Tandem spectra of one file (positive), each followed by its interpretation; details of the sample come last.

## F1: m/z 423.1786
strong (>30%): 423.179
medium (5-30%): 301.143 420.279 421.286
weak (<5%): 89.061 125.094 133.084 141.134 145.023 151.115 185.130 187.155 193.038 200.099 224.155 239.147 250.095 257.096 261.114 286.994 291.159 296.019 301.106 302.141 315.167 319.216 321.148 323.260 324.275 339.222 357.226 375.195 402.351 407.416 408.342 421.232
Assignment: Ion formula probably C23H28NaO6+. This scan alone may not settle the call. It comes off at 6.4 min.

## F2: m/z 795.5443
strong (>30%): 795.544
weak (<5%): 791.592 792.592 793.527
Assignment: Ion formula probably C39H80NaO14+. This ion alone may not settle the call. It comes off at 6.4 min.

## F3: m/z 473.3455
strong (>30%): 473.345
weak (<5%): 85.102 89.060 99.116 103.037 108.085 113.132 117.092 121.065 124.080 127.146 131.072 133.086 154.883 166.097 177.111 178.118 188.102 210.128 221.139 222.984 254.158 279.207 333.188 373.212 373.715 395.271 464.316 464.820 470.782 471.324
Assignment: Ion formula probably C24H50NaO7+. It comes off at 6.5 min.

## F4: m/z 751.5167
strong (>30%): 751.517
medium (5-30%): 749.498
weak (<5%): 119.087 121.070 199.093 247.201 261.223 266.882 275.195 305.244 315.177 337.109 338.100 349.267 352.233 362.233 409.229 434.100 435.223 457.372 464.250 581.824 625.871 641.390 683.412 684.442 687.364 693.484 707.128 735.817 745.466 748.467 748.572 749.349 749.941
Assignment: Ion formula probably C37H76NaO13+. This ion alone may not settle the call. It comes off at 6.3 min.

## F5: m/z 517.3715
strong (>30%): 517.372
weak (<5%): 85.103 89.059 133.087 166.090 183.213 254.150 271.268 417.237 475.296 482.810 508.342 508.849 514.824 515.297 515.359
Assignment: Ion formula probably C26H54NaO8+. This scan alone may not settle the call. It comes off at 6.5 min.

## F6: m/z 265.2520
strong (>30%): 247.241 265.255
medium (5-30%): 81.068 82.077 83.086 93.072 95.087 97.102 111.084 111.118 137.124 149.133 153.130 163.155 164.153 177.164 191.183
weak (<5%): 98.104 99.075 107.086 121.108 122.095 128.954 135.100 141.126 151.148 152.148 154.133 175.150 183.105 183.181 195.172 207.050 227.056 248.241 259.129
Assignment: Ranked ion formulas (unconfirmed): C18H33O+ (40% of fragment height). If C18H33O+: fragments: 247.241 C18H31+, 177.164 C13H21+, 151.148 C11H19+, 149.133 C11H17+, 107.086 C8H11+, 97.102 C7H13+, 83.086 C6H11+. Mass differences fit H2O to 247.241. It comes off at 6.4 min.

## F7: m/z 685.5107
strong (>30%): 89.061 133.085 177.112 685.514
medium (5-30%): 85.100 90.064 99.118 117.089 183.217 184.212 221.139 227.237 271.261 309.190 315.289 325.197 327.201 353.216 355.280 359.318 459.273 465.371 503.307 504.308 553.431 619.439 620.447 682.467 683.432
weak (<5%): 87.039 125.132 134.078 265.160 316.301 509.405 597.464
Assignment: Low-mass fragments fit 125.132 C9H17+, 85.100 C6H13+. It comes off at 6.6 min.

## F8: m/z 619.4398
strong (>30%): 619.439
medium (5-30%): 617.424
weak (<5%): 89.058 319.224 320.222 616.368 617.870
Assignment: Ion formula probably C31H64NaO10+. This ion alone may not settle the call. It comes off at 6.4 min.

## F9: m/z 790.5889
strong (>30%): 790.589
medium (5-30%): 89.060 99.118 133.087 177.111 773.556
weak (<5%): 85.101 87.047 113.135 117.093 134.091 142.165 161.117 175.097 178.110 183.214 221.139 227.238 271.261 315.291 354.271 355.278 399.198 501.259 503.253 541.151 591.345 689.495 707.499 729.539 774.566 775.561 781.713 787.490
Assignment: C39H84NO14+; most likely C39H80O14 as [M+NH4]+. No structure assigned. This scan alone may not settle the call. It comes off at 6.6 min.
Assigned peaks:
- 85.101 C6H13+
- 89.060 C4H9O2+
- 133.087 C6H13O3+
- 161.117 C8H17O3+
- 175.097 C8H15O4+
- 177.111 C8H17O4+
- 221.139 C10H21O5+
- 315.291 C19H39O3+
- 729.539 C37H77O13+ (C2H7NO lost)
- 790.589 C39H84NO14+ (precursor)
Candidates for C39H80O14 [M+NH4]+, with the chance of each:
- CCCCCCCCCCCCCOCCOCCOCCOCCOCCOCCOCCOCCOCCOCCOCCOCCOCCO 11%
- not listed 89%

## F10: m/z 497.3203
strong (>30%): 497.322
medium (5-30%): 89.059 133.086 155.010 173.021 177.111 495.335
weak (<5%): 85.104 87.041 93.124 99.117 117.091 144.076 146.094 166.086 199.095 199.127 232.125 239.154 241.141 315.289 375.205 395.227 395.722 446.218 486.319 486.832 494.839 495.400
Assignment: Low-mass fragments fit 144.076 C5H10N3O2+, 133.086 C6H13O3+, 99.117 C7H15+, 89.059 C4H9O2+. It comes off at 6.3 min.

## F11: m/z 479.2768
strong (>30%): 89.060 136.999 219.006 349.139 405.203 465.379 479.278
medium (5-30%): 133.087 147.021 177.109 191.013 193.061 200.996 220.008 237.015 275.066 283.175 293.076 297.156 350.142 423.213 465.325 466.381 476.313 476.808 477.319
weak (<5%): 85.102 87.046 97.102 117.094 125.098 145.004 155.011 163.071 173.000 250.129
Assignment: Mass differences fit C4H8 to 423.213. Low-mass fragments fit 89.060 C4H9O2+. It comes off at 6.6 min.

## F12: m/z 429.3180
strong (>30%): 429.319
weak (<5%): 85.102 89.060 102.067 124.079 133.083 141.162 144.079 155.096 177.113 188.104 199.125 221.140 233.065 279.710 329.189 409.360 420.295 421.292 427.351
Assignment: Ion formula probably C22H46NaO6+. This scan alone may not settle the call. It comes off at 6.6 min.

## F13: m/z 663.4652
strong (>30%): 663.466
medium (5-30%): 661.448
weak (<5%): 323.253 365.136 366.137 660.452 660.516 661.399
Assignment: Ion formula probably C33H68NaO11+. This ion alone may not settle the call. It comes off at 6.4 min.

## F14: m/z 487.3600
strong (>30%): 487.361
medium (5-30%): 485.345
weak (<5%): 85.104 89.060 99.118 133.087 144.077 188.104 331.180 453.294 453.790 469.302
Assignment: Ion formula probably C25H52NaO7+. This ion alone may not settle the call. It comes off at 6.4 min.

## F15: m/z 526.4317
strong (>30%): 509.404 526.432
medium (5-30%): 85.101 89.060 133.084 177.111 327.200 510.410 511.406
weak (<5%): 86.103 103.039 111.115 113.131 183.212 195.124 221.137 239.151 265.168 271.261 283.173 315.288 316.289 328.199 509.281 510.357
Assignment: Ion formula probably C27H60NO8+. This ion alone may not settle the call. It comes off at 6.5 min.
Assigned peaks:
- 85.101 C6H13+
- 283.173 C12H27O7+
- 327.200 C14H31O8+
- 509.404 C27H57O8+ (NH3 lost)
- 526.432 C27H60NO8+ (precursor)

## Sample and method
Species: Homo sapiens
Acquired on: maXis
Material: feces
Project: Danone fermentation study
Keywords: fecal, fermentation, fermented foods
Accession: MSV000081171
